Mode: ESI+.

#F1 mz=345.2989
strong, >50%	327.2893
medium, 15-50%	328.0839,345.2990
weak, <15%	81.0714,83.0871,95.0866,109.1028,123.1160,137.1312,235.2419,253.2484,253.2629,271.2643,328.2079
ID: Ion C20H41O4+, likely [M+H]+ of C20H40O4; structure open. A better scan would help confirm this. Eluted at 3.0 min.
Annotated peaks: m/z 95.0866 C7H11+; m/z 235.2419 C17H31+; m/z 271.2643 C17H35O2+ loss of C3H6O2; m/z 327.2893 C20H39O3+ loss of H2O; m/z 345.2990 precursor

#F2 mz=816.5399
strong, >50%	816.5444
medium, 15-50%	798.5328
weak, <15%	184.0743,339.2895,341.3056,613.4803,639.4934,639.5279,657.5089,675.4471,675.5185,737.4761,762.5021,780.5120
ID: Tentative composition C43H79NO11P+. Eluted at 3.5 min.
Annotated peaks: m/z 184.0743 C5H15NO4P+; m/z 339.2895 C21H39O3+; m/z 675.5185 C41H71O7+; m/z 798.5328 C43H77NO10P+ loss of H2O; m/z 816.5444 precursor

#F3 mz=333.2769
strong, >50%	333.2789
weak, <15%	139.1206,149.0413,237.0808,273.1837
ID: Tentative composition C20H38NaO2+. Another ion of the same compound would help confirm this. Eluted at 3.5 min.

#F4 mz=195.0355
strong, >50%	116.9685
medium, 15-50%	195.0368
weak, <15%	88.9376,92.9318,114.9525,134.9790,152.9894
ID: Likely inorganic or metal-containing ion. Eluted at 3.1 min.

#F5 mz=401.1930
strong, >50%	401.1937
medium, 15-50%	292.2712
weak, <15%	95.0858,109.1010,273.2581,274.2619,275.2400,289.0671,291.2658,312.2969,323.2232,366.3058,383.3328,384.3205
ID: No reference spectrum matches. Formula: undetermined. Low-mass fragments fit 109.1010 C8H13+, 95.0858 C7H11+. Eluted at 3.2 min.

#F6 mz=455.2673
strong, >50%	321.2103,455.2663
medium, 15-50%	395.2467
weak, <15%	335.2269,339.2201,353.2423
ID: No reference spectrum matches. Formula candidates: C21H43O8S+ (score 0.10, explains 95%). Neutral losses: C2H4O2 to 395.2467. Eluted at 2.9 min.

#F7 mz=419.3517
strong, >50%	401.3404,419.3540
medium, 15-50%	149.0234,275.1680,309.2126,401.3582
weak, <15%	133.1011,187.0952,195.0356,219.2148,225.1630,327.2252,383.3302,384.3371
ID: Ion C27H47O3+, likely [M+H]+ of C27H46O3; structure open. Eluted at 3.2 min.

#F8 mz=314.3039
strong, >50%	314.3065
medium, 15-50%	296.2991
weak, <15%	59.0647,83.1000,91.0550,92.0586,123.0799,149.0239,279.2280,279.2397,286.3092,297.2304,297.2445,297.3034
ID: Tentative composition C19H40NO2+. A better scan would help confirm this. Eluted at 2.9 min.

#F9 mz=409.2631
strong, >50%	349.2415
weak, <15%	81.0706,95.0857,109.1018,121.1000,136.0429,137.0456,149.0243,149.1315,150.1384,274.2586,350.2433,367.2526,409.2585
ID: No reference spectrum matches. Formula: undetermined. Neutral losses: C2H2O to 367.2526, C2H4O2 to 349.2415. Eluted at 3.4 min.

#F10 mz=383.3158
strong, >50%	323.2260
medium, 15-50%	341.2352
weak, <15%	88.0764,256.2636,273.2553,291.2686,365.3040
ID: Ion formula C23H43O4+; adduct and structure open. Another ion of the same compound would help confirm this. Some main peaks are unassigned, so the spectrum may be mixed. Eluted at 3.2 min.

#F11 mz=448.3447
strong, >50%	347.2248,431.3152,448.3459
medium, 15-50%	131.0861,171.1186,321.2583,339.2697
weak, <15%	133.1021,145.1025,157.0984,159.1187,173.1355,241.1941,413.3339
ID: Ion formula C27H46NO4+; adduct and structure open. Class: Glycerolipids. Eluted at 2.8 min.
Annotated peaks: m/z 131.0861 C10H11+; m/z 133.1021 C10H13+; m/z 145.1025 C11H13+; m/z 241.1941 C18H25+; m/z 321.2583 C24H33+; m/z 339.2697 C24H35O+; m/z 431.3152 C27H43O4+ loss of NH3; m/z 448.3459 precursor

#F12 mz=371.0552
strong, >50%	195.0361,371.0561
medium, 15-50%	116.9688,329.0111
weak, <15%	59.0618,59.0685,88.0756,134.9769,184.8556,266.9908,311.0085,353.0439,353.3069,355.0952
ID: Likely metal adduct ion. Eluted at 3.5 min.

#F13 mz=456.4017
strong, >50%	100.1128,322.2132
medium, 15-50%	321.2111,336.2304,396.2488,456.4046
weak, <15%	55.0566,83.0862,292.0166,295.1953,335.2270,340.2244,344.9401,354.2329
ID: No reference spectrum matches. Formula: undetermined. Low-mass fragments fit 100.1128 C6H14N+, 83.0862 C6H11+. Eluted at 3.1 min.

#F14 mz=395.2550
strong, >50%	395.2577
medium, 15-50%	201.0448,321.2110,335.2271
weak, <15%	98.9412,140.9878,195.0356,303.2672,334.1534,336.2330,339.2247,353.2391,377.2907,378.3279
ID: Tentative composition C21H40KO4+. Another ion of the same compound would help confirm this. Eluted at 3.0 min.

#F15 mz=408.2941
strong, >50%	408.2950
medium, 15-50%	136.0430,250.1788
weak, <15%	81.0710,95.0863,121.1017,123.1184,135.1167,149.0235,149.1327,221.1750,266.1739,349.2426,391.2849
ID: Tentative composition C24H42NO2S+. A better scan would help confirm this. Eluted at 3.4 min.
Chance of each structure for C24H41NO2S [M+H]+: COC(=O)C(N)CSCC=C(C)CCC=C(C)CCC=C(C)CCC=C(C)C 0.21; COC(=O)C(CS)NCC=C(C)CCC=C(C)CCC=C(C)CCC=C(C)C 0.03; not listed 0.76
Annotated peaks: m/z 81.0710 C6H9+; m/z 95.0863 C7H11+; m/z 121.1017 C9H13+; m/z 135.1167 C10H15+; m/z 136.0430 C4H10NO2S+; m/z 149.1327 C11H17+; m/z 349.2426 C21H35NOS+•; m/z 408.2950 precursor

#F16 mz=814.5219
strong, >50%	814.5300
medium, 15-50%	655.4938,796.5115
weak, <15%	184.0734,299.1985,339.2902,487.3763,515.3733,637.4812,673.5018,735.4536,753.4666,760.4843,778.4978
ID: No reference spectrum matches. Formula: undetermined. Neutral losses: H2O to 796.5115, C2H8NO4P to 673.5018. Eluted at 3.3 min.

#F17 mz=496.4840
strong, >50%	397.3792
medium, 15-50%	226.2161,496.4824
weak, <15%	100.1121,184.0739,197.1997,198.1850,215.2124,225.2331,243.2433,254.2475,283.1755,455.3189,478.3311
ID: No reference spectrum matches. Formula candidates: C30H62N3O2+ (score 0.15, explains 72%). Eluted at 3.4 min.

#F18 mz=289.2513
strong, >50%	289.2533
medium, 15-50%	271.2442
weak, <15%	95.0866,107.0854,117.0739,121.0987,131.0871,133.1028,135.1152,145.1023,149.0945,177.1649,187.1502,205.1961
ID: A weak lead: FA 20:3, C20H34O2, [M+H-H2O]+. Eluted at 2.8 min.
Annotated peaks: m/z 95.0866 C7H11+; m/z 107.0854 C8H11+; m/z 145.1023 C11H13+; m/z 177.1649 C13H21+; m/z 205.1961 C15H25+ loss of C5H8O; m/z 271.2442 C20H31+ loss of H2O; m/z 289.2533 precursor

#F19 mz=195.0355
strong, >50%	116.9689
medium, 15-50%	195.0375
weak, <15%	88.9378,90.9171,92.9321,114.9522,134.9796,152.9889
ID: Likely inorganic or metal-containing ion. Eluted at 3.5 min.

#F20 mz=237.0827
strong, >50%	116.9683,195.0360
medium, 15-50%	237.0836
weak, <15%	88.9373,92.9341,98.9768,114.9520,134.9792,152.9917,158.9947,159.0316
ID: Reads as calcium adduct ion (CaC8H21O3S+). Eluted at 3.5 min.

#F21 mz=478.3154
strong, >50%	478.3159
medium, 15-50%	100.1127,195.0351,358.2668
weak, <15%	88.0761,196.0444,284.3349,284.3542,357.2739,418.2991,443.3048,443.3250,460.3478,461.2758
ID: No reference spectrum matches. Formula: undetermined. Low-mass fragments fit 100.1127 C6H14N+, 88.0761 C4H10NO+. Eluted at 3.1 min.

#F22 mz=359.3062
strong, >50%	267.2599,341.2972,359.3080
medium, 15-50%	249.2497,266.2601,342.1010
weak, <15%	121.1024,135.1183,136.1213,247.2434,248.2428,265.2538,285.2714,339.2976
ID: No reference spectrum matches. Formula: undetermined. Neutral losses: H2O to 341.2972. Low-mass fragments fit 121.1024 C9H13+. Eluted at 2.8 min.

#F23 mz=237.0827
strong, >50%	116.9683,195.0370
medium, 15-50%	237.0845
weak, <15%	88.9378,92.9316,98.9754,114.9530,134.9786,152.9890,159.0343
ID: Reads as calcium adduct ion (CaC8H21O3S+). Eluted at 3.1 min.

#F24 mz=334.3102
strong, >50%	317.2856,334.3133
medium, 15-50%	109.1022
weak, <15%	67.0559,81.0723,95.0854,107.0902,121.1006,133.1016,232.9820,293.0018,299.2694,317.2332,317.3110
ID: Tentative composition C22H40NO+. A better scan would help confirm this. Eluted at 3.5 min.
Annotated peaks: m/z 95.0854 C7H11+; m/z 109.1022 C8H13+; m/z 121.1006 C9H13+; m/z 133.1016 C10H13+; m/z 317.2856 C22H37O+ loss of NH3; m/z 334.3133 precursor

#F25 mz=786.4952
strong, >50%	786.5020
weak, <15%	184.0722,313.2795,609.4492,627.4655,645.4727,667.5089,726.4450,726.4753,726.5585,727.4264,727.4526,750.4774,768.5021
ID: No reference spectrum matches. Formula: undetermined. Neutral losses: 2 H2O to 750.4774, C3H9N to 727.4264, C2H4O2 to 726.4753. Eluted at 3.3 min.

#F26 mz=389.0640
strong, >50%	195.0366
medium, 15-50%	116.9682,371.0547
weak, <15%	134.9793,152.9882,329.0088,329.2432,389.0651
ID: Possibly a dimer of the ion at 195.0366. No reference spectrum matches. Formula: undetermined. Neutral losses: H2O to 371.0547. Eluted at 3.1 min.

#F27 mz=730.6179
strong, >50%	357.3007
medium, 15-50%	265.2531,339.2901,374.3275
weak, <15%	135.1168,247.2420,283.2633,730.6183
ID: Probably MG 18:1, C21H40O4, as [2M+NH4]+. Another ion of the same compound would help confirm this. Eluted at 2.9 min.
Annotated peaks: m/z 247.2420 C18H31+; m/z 265.2531 C18H33O+; m/z 283.2633 C18H35O2+; m/z 339.2901 C21H39O3+; m/z 357.3007 C21H41O4+; m/z 374.3275 C21H44NO4+; m/z 730.6183 precursor

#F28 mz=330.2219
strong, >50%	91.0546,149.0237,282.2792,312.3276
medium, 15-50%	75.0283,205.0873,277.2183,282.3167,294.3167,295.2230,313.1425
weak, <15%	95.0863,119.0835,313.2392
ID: Ion formula C24H28N+; adduct and structure open. Eluted at 3.2 min.

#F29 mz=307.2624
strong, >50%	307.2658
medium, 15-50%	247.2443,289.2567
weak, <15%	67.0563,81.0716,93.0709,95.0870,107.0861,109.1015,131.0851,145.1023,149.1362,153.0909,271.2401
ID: Ion formula C20H35O2+; adduct and structure open. A better scan would help confirm this. Eluted at 2.9 min.

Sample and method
Sample origin: Homo sapiens
Strain: Huh-7
Material: cultured liver cells
Method: positive mode QTOF
Data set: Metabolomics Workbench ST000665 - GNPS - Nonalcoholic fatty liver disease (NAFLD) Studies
